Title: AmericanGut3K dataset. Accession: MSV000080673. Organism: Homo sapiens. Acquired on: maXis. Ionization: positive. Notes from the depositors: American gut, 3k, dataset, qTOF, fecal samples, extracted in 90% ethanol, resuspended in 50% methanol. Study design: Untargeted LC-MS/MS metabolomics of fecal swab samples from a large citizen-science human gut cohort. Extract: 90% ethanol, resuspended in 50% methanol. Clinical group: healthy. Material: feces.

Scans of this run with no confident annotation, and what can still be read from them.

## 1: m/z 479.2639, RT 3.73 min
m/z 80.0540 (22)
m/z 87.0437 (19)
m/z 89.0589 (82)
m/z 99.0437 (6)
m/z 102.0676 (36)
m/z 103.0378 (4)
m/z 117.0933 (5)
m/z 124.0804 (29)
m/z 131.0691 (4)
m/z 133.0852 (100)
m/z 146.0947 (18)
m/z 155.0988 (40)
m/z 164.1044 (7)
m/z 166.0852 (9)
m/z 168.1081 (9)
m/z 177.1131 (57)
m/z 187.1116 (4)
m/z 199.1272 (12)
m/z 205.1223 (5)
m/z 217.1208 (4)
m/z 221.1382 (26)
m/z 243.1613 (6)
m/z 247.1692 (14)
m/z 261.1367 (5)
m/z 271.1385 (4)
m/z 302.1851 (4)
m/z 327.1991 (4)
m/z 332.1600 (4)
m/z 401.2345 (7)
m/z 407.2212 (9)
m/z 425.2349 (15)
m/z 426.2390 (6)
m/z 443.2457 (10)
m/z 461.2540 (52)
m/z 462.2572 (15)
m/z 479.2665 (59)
Likely formula C26H38O8 ([M+H]+, ion C26H39O8+). This scan alone may not settle the call.
Annotated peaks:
87.0437: C4H7O2+
89.0589: C4H9O2+
99.0437: C5H7O2+
133.0852: C6H13O3+
177.1131: C8H17O4+
187.1116: C13H15O+
205.1223: C13H17O2+
221.1382: C10H21O5+
247.1692: C16H23O2+
271.1385: C10H23O8+
407.2212: C26H31O4+ (loss of H8O4)
461.2540: C26H37O7+ (loss of H2O)
479.2665: C26H39O8+ (precursor)

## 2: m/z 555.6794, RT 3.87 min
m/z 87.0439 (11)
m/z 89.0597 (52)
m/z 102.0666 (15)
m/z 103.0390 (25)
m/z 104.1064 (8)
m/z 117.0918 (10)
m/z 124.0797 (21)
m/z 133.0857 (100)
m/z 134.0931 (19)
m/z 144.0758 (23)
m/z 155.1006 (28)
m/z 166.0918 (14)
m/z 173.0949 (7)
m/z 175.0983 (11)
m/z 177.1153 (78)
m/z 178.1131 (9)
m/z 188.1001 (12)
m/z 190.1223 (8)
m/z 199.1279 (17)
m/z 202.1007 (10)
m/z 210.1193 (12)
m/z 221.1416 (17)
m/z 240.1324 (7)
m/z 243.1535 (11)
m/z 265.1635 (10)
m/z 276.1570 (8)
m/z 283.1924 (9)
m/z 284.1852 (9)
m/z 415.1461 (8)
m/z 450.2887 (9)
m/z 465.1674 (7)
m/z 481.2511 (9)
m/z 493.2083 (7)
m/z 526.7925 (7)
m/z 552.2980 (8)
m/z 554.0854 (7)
By mass alone: 133.0857 C6H13O3+, 103.0390 C4H7O3+, 102.0666 C3H8N3O+, 89.0597 C4H9O2+, 87.0439 C4H7O2+. No formula scored well. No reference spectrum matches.

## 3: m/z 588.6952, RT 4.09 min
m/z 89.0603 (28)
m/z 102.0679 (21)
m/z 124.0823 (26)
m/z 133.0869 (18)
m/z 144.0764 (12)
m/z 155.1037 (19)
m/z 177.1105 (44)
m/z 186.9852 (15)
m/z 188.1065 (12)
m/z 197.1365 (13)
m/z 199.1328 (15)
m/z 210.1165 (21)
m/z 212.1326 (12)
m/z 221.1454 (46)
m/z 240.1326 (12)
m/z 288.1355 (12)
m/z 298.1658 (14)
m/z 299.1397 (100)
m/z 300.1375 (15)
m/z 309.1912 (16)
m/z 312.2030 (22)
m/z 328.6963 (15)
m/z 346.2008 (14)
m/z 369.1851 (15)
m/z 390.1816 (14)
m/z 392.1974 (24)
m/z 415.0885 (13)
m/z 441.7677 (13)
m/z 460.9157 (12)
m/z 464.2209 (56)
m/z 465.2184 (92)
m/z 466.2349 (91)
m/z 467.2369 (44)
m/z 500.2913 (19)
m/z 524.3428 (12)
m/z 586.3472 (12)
By mass alone: 144.0764 C5H10N3O2+, 89.0603 C4H9O2+. No formula scored well. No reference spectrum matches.

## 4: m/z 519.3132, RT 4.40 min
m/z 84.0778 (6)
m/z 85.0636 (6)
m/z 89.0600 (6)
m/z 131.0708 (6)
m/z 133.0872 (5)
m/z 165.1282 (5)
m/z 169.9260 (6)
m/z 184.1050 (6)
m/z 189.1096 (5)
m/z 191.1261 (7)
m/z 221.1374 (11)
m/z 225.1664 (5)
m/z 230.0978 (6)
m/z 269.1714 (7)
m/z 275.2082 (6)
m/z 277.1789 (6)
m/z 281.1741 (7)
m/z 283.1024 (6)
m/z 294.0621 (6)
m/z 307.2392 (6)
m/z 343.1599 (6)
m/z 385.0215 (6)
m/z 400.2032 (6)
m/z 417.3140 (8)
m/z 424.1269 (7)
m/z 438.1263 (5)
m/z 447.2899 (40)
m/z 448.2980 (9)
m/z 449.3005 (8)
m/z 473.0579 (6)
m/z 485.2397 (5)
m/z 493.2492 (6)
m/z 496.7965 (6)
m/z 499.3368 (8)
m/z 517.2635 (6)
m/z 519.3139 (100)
Tentative composition C24H48NaO10+. This spectrum alone may not be enough to confirm it.

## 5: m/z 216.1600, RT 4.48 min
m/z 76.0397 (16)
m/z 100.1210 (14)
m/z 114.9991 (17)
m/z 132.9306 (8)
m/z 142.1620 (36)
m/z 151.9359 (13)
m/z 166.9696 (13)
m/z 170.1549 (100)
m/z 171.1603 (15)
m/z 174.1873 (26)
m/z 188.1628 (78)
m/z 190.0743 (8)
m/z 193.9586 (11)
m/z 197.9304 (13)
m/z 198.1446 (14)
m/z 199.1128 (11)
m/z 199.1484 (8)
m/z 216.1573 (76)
Neutral losses: CH2O2 to 170.1549. By mass alone: 76.0397 C2H6NO2+. No formula scored well. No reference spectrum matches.

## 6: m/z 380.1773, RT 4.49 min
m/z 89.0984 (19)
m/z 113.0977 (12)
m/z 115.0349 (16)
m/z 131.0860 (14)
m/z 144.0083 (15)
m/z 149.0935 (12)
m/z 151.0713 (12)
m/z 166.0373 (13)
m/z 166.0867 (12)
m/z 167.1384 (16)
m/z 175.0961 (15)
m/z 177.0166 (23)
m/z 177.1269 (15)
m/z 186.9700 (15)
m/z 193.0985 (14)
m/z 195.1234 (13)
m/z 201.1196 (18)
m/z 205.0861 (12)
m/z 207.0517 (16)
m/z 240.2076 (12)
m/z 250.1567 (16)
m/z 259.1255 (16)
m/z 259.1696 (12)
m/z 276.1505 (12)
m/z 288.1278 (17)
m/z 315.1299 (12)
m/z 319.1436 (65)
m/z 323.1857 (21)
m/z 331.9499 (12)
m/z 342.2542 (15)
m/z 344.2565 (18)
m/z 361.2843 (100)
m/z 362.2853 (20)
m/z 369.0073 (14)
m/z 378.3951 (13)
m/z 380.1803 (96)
By mass alone: 166.0867 C9H12NO2+, 131.0860 C10H11+. No formula scored well. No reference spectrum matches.

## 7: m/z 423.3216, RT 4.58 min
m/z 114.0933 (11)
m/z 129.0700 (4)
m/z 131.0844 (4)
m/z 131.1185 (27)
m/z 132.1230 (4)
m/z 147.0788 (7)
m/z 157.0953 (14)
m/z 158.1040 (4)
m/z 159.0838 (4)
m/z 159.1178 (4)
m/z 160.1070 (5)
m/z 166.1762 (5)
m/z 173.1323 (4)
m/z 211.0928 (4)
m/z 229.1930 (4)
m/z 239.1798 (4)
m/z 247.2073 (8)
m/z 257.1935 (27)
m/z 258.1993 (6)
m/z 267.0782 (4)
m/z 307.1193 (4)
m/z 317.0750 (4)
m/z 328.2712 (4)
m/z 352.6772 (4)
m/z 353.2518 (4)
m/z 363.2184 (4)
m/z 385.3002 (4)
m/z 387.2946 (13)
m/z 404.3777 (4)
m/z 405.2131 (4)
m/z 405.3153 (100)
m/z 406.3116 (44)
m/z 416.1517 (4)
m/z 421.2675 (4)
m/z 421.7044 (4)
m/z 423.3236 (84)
Tentative composition C24H43N2O4+. This scan alone may not settle the call.

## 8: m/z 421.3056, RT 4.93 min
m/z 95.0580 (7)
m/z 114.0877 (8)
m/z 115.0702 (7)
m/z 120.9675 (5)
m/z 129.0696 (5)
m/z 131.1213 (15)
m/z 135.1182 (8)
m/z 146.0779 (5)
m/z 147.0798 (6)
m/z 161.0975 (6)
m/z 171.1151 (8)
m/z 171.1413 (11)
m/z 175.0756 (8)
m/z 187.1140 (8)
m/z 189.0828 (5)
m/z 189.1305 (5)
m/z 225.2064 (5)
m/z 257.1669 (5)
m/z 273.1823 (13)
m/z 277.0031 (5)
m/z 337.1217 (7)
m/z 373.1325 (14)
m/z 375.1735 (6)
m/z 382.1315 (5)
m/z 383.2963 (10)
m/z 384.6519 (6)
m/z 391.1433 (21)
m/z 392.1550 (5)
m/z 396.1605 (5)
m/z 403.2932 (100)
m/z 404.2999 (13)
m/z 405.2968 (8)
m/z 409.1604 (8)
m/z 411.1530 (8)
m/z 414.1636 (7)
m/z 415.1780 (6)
Tentative composition C24H41N2O4+. This scan alone may not settle the call.
